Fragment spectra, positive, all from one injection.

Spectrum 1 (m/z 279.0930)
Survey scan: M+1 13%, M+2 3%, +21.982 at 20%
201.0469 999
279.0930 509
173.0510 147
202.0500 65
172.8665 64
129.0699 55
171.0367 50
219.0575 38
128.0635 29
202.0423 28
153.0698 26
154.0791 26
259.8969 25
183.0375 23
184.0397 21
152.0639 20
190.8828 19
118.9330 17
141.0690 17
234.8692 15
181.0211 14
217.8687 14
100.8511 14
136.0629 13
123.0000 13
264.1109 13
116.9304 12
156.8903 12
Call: Tentatively Triphenylphosphine oxide, O=P(c1ccccc1)(c1ccccc1)c1ccccc1 (C18H15OP, [M+H]+). Class: Benzene and substituted derivatives. This scan alone may not settle the call. Eluted at 21.0 min. CE 15.
Chance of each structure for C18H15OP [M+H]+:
Triphenylphosphine oxide, O=P(c1ccccc1)(c1ccccc1)c1ccccc1 (70%)
other (30%)
Peak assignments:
201.0469 C12H10OP+ loss of C6H6
279.0930 precursor

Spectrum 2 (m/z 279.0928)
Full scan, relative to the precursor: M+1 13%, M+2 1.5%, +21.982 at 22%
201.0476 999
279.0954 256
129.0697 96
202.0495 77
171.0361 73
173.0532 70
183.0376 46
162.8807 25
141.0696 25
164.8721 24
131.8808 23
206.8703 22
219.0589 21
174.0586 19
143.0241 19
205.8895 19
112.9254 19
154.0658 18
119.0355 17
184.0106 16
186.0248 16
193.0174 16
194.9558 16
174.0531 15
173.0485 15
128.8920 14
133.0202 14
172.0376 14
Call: Tentatively Triphenylphosphine oxide, O=P(c1ccccc1)(c1ccccc1)c1ccccc1 (C18H15OP, [M+H]+). Class: Benzene and substituted derivatives. This scan alone may not settle the call. Eluted at 20.4 min. CE 15.
Chance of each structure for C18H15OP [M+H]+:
Triphenylphosphine oxide, O=P(c1ccccc1)(c1ccccc1)c1ccccc1 (52%)
other (48%)
Peak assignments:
201.0476 C12H10OP+ loss of C6H6
279.0954 precursor

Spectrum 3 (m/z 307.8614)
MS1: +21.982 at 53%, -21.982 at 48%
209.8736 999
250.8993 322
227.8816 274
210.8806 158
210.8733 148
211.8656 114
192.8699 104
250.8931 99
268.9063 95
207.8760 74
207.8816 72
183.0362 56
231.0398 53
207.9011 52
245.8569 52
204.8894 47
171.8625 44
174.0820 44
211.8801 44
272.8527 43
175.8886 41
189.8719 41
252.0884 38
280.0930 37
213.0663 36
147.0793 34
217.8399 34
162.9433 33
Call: Likely inorganic or metal-containing ion. Eluted at 20.5 min. CE 15.

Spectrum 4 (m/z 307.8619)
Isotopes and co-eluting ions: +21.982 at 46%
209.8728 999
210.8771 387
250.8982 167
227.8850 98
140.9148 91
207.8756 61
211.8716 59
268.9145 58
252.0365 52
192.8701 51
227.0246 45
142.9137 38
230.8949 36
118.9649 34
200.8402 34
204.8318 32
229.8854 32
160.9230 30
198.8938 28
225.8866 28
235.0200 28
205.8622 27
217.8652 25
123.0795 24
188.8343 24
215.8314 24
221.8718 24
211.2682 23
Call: Likely inorganic or metal-containing ion. Eluted at 20.7 min. CE 15.

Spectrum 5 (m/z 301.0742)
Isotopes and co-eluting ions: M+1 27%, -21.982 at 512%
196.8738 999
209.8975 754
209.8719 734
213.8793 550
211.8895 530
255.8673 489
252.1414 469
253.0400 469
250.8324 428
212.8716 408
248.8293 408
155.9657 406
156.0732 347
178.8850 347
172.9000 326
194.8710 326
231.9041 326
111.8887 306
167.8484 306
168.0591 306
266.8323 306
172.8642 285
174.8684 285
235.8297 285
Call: Composition C18H15NaOP+; not identified further. Another ion of the same compound would help confirm this. Much of the strong signal is not assigned to this ion. Eluted at 21.1 min. CE 15.

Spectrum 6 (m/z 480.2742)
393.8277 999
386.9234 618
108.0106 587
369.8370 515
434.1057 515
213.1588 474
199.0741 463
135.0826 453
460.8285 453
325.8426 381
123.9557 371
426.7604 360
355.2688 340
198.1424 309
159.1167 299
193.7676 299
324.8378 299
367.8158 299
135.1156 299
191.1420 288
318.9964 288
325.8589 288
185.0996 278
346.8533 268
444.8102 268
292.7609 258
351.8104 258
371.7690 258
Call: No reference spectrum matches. No formula scored well. Low-mass fragments fit 159.1167 C12H15+. The spectrum may be mixed. Eluted at 19.7 min. CE 15.

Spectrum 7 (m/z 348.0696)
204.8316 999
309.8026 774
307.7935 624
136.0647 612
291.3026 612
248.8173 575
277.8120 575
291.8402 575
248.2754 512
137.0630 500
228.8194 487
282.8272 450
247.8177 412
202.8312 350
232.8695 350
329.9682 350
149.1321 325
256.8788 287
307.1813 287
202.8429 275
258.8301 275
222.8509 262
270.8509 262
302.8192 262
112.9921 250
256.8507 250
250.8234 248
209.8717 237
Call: Tentative composition C10H15N5O7P+. This scan alone may not settle the call. Much of the strong signal is not assigned to this ion. The spectrum may be mixed. Eluted at 21.5 min. CE 15.

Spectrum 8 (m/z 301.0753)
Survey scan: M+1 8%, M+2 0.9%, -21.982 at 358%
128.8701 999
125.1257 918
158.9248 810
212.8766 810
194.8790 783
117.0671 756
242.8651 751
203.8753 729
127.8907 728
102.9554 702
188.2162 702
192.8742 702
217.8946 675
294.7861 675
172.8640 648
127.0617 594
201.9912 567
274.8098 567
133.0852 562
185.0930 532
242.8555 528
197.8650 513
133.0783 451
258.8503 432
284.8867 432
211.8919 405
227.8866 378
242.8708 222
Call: Tentative composition C18H15NaOP+. Another ion of the same compound would help confirm this. Much of the strong signal is not assigned to this ion. Eluted at 19.5 min. CE 15.

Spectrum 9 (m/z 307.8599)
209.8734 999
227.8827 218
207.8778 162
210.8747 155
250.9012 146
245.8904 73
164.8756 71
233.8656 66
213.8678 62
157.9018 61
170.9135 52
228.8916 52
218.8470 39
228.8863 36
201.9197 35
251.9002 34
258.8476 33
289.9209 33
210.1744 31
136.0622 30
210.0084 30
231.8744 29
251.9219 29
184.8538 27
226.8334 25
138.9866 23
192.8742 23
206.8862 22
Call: Likely inorganic or metal-containing ion. The spectrum may be mixed. Eluted at 19.9 min. CE 15.

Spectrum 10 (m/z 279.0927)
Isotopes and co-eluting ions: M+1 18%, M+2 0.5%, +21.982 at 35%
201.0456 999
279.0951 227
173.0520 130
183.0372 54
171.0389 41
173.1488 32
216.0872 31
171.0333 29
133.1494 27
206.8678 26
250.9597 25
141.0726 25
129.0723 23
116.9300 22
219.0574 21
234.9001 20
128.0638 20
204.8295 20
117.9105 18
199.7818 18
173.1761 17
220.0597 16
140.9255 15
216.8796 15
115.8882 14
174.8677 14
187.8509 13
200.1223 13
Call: Composition C18H16OP+; not identified further. This scan alone may not settle the call. Eluted at 20.7 min. CE 15.

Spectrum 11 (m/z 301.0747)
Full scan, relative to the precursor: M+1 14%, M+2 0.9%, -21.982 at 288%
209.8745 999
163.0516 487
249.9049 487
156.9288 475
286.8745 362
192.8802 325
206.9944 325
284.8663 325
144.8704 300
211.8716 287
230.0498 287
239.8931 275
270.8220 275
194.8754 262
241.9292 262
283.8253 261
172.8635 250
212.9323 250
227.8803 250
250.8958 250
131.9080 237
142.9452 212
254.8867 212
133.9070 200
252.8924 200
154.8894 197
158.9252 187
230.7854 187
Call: Composition C18H15NaOP+; not identified further. Another ion of the same compound would help confirm this. Much of the strong signal is not assigned to this ion. Eluted at 20.7 min. CE 15.

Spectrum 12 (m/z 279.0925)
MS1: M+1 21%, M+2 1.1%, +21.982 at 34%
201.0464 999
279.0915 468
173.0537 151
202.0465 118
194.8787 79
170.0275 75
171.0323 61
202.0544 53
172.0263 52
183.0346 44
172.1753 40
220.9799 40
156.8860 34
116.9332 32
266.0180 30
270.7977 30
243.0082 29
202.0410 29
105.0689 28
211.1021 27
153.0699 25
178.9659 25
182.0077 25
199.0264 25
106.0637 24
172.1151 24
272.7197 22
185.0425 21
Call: Tentatively Triphenylphosphine oxide, O=P(c1ccccc1)(c1ccccc1)c1ccccc1 (C18H15OP, [M+H]+). Class: Benzene and substituted derivatives. This scan alone may not settle the call. Eluted at 19.8 min. CE 15.
Chance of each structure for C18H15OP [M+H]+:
Triphenylphosphine oxide, O=P(c1ccccc1)(c1ccccc1)c1ccccc1 (54%)
other (46%)
Peak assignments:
201.0464 C12H10OP+ loss of C6H6
279.0915 precursor

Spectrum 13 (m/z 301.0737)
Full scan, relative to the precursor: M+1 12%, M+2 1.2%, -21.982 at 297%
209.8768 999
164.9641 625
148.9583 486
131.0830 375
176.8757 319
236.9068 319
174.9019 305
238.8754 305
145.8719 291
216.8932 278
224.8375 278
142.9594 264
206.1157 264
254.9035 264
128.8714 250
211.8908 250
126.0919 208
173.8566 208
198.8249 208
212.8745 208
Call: Tentative composition C18H15NaOP+. Another ion of the same compound would help confirm this. Much of the strong signal is not assigned to this ion. Eluted at 19.8 min. CE 15.

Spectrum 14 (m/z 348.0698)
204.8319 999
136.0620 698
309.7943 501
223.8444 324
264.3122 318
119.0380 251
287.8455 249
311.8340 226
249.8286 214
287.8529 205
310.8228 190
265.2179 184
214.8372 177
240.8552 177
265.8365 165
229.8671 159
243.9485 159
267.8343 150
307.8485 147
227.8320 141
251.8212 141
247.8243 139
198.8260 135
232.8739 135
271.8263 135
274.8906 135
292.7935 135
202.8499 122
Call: Tentative composition C10H15N5O7P+. The call may need more than this one scan. Much of the strong signal is not assigned to this ion. The spectrum may be mixed. Eluted at 20.8 min. CE 15.

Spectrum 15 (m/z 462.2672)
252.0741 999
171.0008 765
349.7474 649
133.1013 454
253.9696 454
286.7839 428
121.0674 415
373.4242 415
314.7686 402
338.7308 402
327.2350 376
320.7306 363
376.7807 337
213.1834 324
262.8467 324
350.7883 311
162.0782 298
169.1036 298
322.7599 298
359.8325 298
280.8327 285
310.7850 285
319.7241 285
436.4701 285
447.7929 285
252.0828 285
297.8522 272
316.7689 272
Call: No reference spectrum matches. No formula scored well. Low-mass fragments fit 133.1013 C10H13+. The spectrum may be mixed. Eluted at 20.2 min. CE 15.

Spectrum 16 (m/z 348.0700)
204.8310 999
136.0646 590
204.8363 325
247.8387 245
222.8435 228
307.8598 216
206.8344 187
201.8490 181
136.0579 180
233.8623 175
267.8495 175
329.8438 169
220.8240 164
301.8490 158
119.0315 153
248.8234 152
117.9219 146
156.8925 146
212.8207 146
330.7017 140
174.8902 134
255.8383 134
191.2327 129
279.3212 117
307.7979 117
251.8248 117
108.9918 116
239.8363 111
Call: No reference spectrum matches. No formula scored well. The spectrum may be mixed. Eluted at 19.8 min. CE 15.

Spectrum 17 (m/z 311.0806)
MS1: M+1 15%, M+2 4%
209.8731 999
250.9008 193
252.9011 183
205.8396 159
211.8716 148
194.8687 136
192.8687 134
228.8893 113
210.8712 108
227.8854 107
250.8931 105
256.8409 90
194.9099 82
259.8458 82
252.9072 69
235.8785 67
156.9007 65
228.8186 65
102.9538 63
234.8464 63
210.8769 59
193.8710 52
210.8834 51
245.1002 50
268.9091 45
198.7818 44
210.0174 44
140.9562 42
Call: Tentative composition C12H15N4O4S+. This scan alone may not settle the call. Much of the strong signal is not assigned to this ion. Eluted at 20.7 min. CE 15.

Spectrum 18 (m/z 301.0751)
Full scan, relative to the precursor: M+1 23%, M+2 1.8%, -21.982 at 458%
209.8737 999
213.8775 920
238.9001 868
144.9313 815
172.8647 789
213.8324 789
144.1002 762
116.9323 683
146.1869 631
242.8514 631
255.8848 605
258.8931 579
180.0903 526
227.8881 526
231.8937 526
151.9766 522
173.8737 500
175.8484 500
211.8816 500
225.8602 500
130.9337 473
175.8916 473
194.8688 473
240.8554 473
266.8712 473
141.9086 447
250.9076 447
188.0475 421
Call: Tentative composition C18H15NaOP+. Another ion of the same compound would help confirm this. Much of the strong signal is not assigned to this ion. Eluted at 21.4 min. CE 15.

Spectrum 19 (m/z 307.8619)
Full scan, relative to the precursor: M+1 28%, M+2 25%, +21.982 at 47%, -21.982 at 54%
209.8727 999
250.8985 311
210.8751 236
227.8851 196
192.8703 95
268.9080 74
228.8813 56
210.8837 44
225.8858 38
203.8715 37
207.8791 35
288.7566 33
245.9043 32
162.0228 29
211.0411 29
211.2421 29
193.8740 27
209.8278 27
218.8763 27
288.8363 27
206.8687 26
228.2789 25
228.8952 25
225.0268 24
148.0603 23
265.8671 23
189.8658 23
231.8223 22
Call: Likely inorganic or metal-containing ion. Eluted at 21.4 min. CE 15.

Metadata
Instrument: Waters SYNAPT G2-S
